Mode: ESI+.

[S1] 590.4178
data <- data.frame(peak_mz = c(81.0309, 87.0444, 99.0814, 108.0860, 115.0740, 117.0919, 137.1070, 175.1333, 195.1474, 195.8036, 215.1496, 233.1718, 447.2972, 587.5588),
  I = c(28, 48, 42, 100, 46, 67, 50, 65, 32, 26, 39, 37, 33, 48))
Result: Fragments with one fitting formula: 137.1070 C8H13N2+, 87.0444 C4H7O2+. Observed at 8.8 min.

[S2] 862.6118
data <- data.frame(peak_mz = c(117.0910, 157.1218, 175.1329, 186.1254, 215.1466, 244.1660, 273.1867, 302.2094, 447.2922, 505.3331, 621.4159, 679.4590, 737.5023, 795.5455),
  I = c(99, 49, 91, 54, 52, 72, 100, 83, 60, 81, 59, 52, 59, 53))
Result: Fragments with one fitting formula: 117.0910 C6H13O2+. Observed at 8.8 min.

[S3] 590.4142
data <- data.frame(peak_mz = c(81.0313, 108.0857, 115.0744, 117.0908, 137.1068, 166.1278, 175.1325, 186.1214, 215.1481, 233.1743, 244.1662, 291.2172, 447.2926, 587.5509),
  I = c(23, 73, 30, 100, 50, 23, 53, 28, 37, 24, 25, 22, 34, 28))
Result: Fragments with one fitting formula: 137.1068 C8H13N2+, 117.0908 C6H13O2+. Observed at 8.8 min.

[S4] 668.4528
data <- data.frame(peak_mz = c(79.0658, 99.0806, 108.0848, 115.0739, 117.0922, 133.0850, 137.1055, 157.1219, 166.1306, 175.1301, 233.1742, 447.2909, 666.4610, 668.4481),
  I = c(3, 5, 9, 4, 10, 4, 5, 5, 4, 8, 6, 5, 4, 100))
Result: Fragments with one fitting formula: 157.1219 C9H17O2+, 99.0806 C6H11O+. Observed at 8.8 min.

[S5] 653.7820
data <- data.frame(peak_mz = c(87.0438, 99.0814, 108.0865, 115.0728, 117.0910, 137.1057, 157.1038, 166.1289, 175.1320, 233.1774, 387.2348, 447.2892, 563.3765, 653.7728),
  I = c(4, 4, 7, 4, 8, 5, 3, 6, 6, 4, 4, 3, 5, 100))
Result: Fragments with one fitting formula: 117.0910 C6H13O2+, 87.0438 C4H7O2+. Observed at 8.8 min.

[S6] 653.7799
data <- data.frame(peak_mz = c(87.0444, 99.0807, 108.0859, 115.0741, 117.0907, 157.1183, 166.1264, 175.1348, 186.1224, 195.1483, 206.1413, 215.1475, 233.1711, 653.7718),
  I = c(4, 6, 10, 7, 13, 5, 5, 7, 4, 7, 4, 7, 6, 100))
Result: Fragments with one fitting formula: 117.0907 C6H13O2+, 99.0807 C6H11O+, 87.0444 C4H7O2+. Observed at 8.8 min.

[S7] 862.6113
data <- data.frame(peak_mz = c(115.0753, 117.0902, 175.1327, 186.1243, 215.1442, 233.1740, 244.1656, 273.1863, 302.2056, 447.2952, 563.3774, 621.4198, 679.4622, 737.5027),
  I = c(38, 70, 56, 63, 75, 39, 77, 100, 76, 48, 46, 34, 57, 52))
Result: Fragments with one fitting formula: 115.0753 C6H11O2+. Observed at 8.8 min.

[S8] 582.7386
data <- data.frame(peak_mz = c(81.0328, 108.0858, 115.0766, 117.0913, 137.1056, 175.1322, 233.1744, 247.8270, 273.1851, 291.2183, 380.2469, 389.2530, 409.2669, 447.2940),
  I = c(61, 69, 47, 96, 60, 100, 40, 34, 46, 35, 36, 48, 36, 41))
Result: Fragments with one fitting formula: 117.0913 C6H13O2+. Observed at 8.8 min.

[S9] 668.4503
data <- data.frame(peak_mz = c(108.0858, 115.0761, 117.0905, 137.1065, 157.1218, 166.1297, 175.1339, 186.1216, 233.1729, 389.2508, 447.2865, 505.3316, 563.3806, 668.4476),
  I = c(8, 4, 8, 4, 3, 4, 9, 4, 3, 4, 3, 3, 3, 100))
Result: Fragments with one fitting formula: 137.1065 C8H13N2+. Observed at 8.8 min.

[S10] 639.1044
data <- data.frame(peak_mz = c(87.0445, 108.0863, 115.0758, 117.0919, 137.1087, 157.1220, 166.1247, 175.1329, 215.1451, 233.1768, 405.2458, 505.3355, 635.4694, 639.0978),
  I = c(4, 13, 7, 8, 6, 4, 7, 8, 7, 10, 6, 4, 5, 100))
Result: Fragments with one fitting formula: 157.1220 C9H17O2+, 115.0758 C6H11O2+, 87.0445 C4H7O2+. Observed at 8.8 min.

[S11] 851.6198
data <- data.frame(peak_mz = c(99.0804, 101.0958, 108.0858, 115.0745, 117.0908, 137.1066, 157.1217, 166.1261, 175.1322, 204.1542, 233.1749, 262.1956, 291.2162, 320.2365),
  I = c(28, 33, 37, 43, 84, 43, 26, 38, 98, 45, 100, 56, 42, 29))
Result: Fragments with one fitting formula: 137.1066 C8H13N2+, 117.0908 C6H13O2+, 101.0958 C6H13O+, 99.0804 C6H11O+. Observed at 8.8 min.

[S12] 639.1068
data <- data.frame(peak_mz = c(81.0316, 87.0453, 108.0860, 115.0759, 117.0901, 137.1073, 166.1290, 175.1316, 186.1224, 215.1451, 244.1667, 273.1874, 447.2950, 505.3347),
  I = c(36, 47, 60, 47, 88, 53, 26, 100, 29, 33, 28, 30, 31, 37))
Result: Fragments with one fitting formula: 137.1073 C8H13N2+, 115.0759 C6H11O2+. Observed at 8.8 min.

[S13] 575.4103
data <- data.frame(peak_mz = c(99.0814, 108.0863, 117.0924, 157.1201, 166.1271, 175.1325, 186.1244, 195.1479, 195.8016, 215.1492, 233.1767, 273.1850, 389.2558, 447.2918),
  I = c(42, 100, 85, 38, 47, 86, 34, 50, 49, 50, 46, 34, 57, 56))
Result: Unassigned. Observed at 8.8 min.

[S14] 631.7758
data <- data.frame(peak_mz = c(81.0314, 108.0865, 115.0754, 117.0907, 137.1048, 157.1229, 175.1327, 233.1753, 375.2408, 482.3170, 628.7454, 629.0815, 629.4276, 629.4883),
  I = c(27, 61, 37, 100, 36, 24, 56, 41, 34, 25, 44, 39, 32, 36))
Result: Fragments with one fitting formula: 117.0907 C6H13O2+, 115.0754 C6H11O2+. Observed at 8.8 min.

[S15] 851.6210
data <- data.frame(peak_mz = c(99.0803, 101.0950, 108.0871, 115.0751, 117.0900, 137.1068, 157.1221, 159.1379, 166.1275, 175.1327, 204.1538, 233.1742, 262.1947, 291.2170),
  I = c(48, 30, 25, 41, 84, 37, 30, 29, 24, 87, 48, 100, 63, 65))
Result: Fragments with one fitting formula: 159.1379 C9H19O2+, 157.1221 C9H17O2+, 137.1068 C8H13N2+, 115.0751 C6H11O2+, 99.0803 C6H11O+. Observed at 8.8 min.

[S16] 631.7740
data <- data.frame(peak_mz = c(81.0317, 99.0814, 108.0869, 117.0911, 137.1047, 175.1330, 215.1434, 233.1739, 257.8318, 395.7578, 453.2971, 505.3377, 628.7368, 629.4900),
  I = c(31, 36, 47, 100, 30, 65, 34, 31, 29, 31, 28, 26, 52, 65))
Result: Fragments with one fitting formula: 117.0911 C6H13O2+. Observed at 8.8 min.

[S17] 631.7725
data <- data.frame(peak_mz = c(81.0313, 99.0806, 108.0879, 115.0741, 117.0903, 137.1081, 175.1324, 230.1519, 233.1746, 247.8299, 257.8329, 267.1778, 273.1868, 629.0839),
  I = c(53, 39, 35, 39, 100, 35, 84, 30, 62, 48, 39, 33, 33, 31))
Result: Fragments with one fitting formula: 99.0806 C6H11O+. Observed at 8.9 min.

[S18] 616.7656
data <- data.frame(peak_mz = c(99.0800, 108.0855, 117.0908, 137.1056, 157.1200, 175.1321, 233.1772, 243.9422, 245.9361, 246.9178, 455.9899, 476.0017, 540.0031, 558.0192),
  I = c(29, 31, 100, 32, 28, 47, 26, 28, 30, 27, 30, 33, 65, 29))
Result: Likely inorganic or metal-containing ion. This scan alone may not settle the call. Estimated probability 0.59. Observed at 8.9 min.

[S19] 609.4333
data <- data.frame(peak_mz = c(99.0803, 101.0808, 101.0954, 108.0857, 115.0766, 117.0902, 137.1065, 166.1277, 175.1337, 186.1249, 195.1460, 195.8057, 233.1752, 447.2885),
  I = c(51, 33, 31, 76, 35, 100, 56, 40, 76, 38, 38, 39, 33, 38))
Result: Fragments with one fitting formula: 137.1065 C8H13N2+, 99.0803 C6H11O+. Observed at 8.9 min.

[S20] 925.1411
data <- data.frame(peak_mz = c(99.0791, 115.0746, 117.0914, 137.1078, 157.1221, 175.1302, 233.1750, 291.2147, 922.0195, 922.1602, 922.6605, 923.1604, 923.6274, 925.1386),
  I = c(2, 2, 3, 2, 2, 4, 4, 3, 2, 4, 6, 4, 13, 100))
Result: Fragments with one fitting formula: 157.1221 C9H17O2+, 137.1078 C8H13N2+, 117.0914 C6H13O2+. Observed at 8.9 min.

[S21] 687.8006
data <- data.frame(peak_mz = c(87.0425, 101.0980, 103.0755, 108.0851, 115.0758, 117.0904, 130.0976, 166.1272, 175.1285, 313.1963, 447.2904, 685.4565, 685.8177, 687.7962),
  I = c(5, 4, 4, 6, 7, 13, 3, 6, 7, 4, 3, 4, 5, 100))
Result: Fragments with one fitting formula: 115.0758 C6H11O2+, 103.0755 C5H11O2+. Observed at 8.9 min.

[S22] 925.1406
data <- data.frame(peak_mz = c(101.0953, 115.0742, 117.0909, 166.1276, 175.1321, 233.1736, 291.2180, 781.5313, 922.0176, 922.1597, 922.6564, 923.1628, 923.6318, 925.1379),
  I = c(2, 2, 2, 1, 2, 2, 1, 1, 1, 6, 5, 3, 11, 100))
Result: Fragments with one fitting formula: 117.0909 C6H13O2+. Observed at 8.9 min.

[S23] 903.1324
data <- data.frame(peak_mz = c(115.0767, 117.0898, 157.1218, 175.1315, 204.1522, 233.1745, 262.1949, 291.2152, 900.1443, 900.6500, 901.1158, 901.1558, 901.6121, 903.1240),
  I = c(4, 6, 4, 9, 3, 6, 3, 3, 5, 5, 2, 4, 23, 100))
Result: Unknown. Observed at 8.9 min.

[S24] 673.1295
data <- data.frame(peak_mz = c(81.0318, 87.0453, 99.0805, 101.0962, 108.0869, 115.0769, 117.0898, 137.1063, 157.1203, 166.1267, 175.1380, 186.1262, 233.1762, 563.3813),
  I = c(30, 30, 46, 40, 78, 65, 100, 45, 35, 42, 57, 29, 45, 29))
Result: Fragments with one fitting formula: 101.0962 C6H13O+, 99.0805 C6H11O+. Observed at 8.9 min.

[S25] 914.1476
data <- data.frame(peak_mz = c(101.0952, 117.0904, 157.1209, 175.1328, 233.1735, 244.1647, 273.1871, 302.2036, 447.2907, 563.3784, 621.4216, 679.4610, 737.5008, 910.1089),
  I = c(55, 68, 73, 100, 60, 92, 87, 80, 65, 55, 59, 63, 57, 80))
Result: Unassigned. Observed at 8.9 min.

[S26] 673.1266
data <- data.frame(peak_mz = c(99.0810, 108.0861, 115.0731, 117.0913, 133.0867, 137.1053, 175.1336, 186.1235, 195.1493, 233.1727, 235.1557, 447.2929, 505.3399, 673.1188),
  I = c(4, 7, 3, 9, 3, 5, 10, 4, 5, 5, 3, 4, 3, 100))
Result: Fragments with one fitting formula: 117.0913 C6H13O2+. Observed at 9.0 min.

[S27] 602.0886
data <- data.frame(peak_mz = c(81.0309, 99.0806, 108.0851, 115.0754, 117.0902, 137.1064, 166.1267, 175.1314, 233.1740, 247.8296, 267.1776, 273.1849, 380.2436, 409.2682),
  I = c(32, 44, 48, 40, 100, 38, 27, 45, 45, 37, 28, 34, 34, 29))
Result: Fragments with one fitting formula: 137.1064 C8H13N2+, 115.0754 C6H11O2+, 99.0806 C6H11O+. Observed at 9.0 min.

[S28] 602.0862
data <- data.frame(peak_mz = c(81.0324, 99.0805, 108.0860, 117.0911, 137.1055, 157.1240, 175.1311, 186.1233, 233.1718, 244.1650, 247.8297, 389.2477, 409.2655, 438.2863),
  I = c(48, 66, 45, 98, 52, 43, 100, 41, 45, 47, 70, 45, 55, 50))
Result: Fragments with one fitting formula: 117.0911 C6H13O2+, 99.0805 C6H11O+. Observed at 9.0 min.

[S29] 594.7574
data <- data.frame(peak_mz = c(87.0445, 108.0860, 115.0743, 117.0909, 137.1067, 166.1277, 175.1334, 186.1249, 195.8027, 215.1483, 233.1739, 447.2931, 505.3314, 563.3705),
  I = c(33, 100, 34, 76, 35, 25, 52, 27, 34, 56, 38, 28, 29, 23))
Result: Fragments with one fitting formula: 137.1067 C8H13N2+, 117.0909 C6H13O2+, 87.0445 C4H7O2+. Observed at 9.0 min.
